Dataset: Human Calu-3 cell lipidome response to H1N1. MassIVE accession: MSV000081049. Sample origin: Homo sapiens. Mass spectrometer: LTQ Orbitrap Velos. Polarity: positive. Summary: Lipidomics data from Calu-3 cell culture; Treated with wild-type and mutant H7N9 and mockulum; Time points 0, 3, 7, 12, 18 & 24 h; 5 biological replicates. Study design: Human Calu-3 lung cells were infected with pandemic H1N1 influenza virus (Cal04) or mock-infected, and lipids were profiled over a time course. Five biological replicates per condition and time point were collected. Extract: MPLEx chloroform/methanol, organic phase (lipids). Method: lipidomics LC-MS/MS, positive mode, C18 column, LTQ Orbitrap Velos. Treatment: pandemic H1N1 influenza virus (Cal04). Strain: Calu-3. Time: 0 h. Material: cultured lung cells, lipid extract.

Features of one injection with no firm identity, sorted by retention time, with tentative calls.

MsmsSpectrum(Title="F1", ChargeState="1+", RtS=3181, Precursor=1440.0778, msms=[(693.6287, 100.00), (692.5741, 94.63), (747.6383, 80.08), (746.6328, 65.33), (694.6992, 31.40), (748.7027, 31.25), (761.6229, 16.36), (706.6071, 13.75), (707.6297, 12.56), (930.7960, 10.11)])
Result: Best ion formula, uncertain: C84H147N2O16+. This ion alone may not settle the call. Some main peaks are unassigned, so the spectrum may be mixed.

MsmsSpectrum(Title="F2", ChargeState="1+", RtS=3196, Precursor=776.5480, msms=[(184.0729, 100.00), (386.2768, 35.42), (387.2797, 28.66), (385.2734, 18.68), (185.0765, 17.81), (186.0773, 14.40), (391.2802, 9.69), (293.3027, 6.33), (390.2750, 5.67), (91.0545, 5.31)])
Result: Low-mass fragments fit 91.0545 C7H7+. No confident formula. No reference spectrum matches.

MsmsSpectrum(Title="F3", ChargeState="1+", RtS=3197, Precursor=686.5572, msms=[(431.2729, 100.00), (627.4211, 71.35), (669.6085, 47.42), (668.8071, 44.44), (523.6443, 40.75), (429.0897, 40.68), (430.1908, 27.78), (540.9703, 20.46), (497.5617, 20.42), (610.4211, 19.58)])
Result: Ion formula C39H76NO8+; adduct and structure open. This scan alone may not settle the call.
